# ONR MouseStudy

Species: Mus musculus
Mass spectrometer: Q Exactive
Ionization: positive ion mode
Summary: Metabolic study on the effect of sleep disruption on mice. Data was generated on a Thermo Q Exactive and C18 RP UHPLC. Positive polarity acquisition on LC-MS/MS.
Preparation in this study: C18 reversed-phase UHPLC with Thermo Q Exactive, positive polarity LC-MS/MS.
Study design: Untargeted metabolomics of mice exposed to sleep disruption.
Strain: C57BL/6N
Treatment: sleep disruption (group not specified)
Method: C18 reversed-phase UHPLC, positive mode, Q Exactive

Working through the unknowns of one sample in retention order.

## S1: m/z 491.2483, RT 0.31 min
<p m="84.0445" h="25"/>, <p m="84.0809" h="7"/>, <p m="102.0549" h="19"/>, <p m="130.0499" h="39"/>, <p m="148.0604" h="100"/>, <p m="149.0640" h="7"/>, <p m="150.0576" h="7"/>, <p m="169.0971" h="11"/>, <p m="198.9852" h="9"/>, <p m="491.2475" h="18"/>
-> Low-mass fragments fit 130.0499 C5H8NO3+, 102.0549 C4H8NO2+, 84.0809 C5H10N+, 84.0445 C4H6NO+.

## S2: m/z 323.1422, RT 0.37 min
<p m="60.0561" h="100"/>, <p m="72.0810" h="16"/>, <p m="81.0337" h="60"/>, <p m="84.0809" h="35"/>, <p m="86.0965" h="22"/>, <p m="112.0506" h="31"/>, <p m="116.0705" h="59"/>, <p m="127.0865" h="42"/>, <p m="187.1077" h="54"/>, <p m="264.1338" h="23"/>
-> Candidate ion formulas, none certain: C16H23N2O3S+ (83% of fragment height). Low-mass fragments fit 116.0705 C5H10NO2+, 86.0965 C5H12N+, 84.0809 C5H10N+, 81.0337 C5H5O+, 72.0810 C4H10N+.

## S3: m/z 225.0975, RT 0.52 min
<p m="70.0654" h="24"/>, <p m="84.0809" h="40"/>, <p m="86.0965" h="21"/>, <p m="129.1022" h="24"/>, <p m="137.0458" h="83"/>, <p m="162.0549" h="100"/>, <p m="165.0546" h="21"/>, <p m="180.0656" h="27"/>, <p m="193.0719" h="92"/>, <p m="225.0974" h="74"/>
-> Candidate ion formulas, none certain: C9H13N4O3+ (93% of fragment height). Losses from the precursor: CH4O to 193.0719. Low-mass fragments fit 86.0965 C5H12N+, 84.0809 C5H10N+, 70.0654 C4H8N+.

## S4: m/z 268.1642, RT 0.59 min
<p m="84.0809" h="32"/> = C5H10N+, <p m="120.0444" h="94"/> = C7H6NO+, <p m="134.0963" h="16"/> = C9H12N+, <p m="153.0407" h="100"/>, <p m="155.0427" h="22"/>, <p m="179.1543" h="16"/> = C11H19N2+ (loss of C2H3NO3), <p m="207.1127" h="66"/> = C11H15N2O2+ (loss of C2H7NO), <p m="250.1548" h="60"/> = C13H20N3O2+ (loss of H2O), <p m="251.1369" h="25"/>, <p m="268.1653" h="23"/> = C13H22N3O3+ precursor
-> Best ion formula, uncertain: C13H22N3O3+. Confidence 0.72.

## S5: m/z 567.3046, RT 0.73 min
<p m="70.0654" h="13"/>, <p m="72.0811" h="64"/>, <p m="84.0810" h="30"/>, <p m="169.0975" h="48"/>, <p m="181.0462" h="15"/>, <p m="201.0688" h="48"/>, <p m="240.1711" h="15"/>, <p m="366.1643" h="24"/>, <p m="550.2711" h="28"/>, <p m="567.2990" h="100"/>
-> Low-mass fragments fit 84.0810 C5H10N+, 72.0811 C4H10N+, 70.0654 C4H8N+.

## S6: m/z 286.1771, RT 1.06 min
<p m="70.0654" h="43"/> = C4H8N+, <p m="72.0811" h="43"/> = C4H10N+, <p m="84.0810" h="18"/> = C5H10N+, <p m="86.0965" h="54"/> = C5H12N+, <p m="116.0706" h="100"/> = C5H10NO2+, <p m="127.0862" h="17"/> = C6H11N2O+, <p m="129.1021" h="12"/> = C6H13N2O+, <p m="143.1178" h="20"/> = C7H15N2O+, <p m="173.0922" h="47"/> = C7H13N2O3+, <p m="210.0585" h="43"/>
-> Best ion formula, uncertain: C13H24N3O4+. This scan alone may not settle the call. Confidence 0.72.
Chance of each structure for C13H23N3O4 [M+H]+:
  CC(C)CC(N)C(=O)NCC(=O)N1CCCC1C(=O)O 0.12
  Ile-Gly-Pro, CCC(C)C(N)C(=O)NCC(=O)N1CCCC1C(=O)O 0.09
  Leu-Pro-Gly, CC(C)CC(N)C(=O)N1CCCC1C(=O)NCC(=O)O 0.07
  Gly-Leu-Pro, CC(C)CC(NC(=O)CN)C(=O)N1CCCC1C(=O)O 0.04
  Gly-Ile-Pro, CCC(C)C(NC(=O)CN)C(=O)N1CCCC1C(=O)O 0.03
  other 0.65

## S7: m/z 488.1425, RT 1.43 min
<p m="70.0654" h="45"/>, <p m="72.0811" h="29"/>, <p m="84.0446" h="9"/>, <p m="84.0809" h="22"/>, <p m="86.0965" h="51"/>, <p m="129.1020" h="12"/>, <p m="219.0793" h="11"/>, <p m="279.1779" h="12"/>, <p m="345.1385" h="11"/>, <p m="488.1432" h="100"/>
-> Low-mass fragments fit 86.0965 C5H12N+, 84.0809 C5H10N+, 84.0446 C4H6NO+, 72.0811 C4H10N+, 70.0654 C4H8N+.

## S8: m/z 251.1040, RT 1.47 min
<p m="70.0655" h="24"/> = C4H8N+, <p m="72.0811" h="44"/> = C4H10N+, <p m="84.0810" h="47"/> = C5H10N+, <p m="86.0965" h="100"/>, <p m="104.1069" h="35"/>, <p m="120.0808" h="16"/> = C8H10N+, <p m="129.1020" h="32"/>, <p m="207.0766" h="40"/> = C10H11N2O3+ (loss of C2H4O), <p m="233.0920" h="81"/> = C12H13N2O3+ (loss of H2O), <p m="251.1031" h="97"/> = C12H15N2O4+ precursor
-> Ion formula C12H15N2O4+; adduct and structure open. Confidence 0.99.

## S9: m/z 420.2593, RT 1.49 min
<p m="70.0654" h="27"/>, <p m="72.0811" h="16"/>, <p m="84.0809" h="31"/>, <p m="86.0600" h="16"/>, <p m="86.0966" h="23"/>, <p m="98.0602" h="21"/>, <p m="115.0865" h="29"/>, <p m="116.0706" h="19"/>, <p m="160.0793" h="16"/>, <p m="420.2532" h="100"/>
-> Low-mass fragments fit 116.0706 C5H10NO2+, 115.0865 C5H11N2O+, 98.0602 C5H8NO+, 86.0966 C5H12N+, 86.0600 C4H8NO+, 84.0809 C5H10N+, 72.0811 C4H10N+, 70.0654 C4H8N+.

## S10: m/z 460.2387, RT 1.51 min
<p m="70.0655" h="46"/> = C4H8N+, <p m="72.0810" h="80"/> = C4H10N+, <p m="84.0447" h="19"/> = C4H6NO+, <p m="84.0807" h="32"/> = C5H10N+, <p m="86.0966" h="100"/> = C5H12N+, <p m="102.0549" h="24"/> = C4H8NO2+, <p m="116.0705" h="29"/> = C5H10NO2+, <p m="129.1022" h="20"/> = C6H13N2O+, <p m="201.0865" h="35"/> = C8H13N2O4+, <p m="243.1345" h="25"/> = C11H19N2O4+
-> Ion C19H34N5O8+, likely [M+H]+ of C19H33N5O8; structure open. Confidence 0.82.

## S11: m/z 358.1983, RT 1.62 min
<p m="70.0655" h="49"/> = C4H8N+, <p m="72.0810" h="26"/> = C4H10N+, <p m="84.0445" h="15"/> = C4H6NO+, <p m="84.0809" h="22"/> = C5H10N+, <p m="86.0965" h="62"/> = C5H12N+, <p m="116.0705" h="100"/> = C5H10NO2+, <p m="129.1021" h="19"/> = C6H13N2O+, <p m="197.1282" h="25"/> = C10H17N2O2+, <p m="214.1555" h="16"/> = C10H20N3O2+, <p m="215.1387" h="23"/> = C10H19N2O3+
-> Tentatively Ile-Glu-Pro, CCC(C)C(N)C(=O)NC(CCC(=O)O)C(=O)N1CCCC1C(=O)O or a related isomer (C16H27N3O6, [M+H]+). Class: Carboxylic acids and derivatives. Confidence 0.51.
Chance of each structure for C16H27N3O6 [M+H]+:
  Glu-Leu-Pro, CC(C)CC(NC(=O)C(N)CCC(=O)O)C(=O)N1CCCC1C(=O)O 0.09
  Ile-Glu-Pro, CCC(C)C(N)C(=O)NC(CCC(=O)O)C(=O)N1CCCC1C(=O)O 0.05
  Leu-Glu-Pro, CC(C)CC(N)C(=O)NC(CCC(=O)O)C(=O)N1CCCC1C(=O)O 0.04
  Glu-Ile-Pro, CCC(C)C(NC(=O)C(N)CCC(=O)O)C(=O)N1CCCC1C(=O)O 0.03
  other 0.79

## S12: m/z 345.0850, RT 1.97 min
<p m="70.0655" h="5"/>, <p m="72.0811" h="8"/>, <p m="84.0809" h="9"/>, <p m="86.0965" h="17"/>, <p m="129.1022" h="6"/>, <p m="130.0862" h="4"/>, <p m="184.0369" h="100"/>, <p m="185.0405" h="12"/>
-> Candidate ion formulas, none certain: C13H18N2O7P+ (95% of fragment height). Low-mass fragments fit 86.0965 C5H12N+, 84.0809 C5H10N+, 72.0811 C4H10N+, 70.0655 C4H8N+.

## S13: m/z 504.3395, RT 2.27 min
<p m="70.0655" h="37"/>, <p m="72.0811" h="38"/>, <p m="84.0809" h="33"/>, <p m="86.0966" h="68"/>, <p m="89.0598" h="100"/> = C4H9O2+, <p m="116.0708" h="30"/>, <p m="120.0807" h="18"/>, <p m="129.1021" h="19"/>, <p m="133.0860" h="82"/> = C6H13O3+, <p m="177.1120" h="22"/> = C8H17O4+
-> Best ion formula, uncertain: C22H50NO11+. Confidence 0.70.

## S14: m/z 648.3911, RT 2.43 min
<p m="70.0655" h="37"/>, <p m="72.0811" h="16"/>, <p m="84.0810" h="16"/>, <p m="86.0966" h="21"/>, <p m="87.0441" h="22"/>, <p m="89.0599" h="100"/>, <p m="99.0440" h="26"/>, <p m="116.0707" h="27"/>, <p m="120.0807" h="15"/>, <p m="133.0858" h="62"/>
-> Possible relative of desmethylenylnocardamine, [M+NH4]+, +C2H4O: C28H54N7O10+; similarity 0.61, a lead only. Low-mass fragments fit 120.0807 C8H10N+, 116.0707 C5H10NO2+, 89.0599 C4H9O2+, 87.0441 C4H7O2+, 86.0966 C5H12N+, 84.0810 C5H10N+, 72.0811 C4H10N+, 70.0655 C4H8N+.

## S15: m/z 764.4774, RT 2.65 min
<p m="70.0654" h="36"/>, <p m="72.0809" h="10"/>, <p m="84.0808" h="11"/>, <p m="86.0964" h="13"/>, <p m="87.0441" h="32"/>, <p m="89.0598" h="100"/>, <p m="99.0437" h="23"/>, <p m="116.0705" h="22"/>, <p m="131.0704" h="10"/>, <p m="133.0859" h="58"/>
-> Low-mass fragments fit 131.0704 C6H11O3+, 116.0705 C5H10NO2+, 89.0598 C4H9O2+, 87.0441 C4H7O2+, 86.0964 C5H12N+, 84.0808 C5H10N+, 72.0809 C4H10N+, 70.0654 C4H8N+.
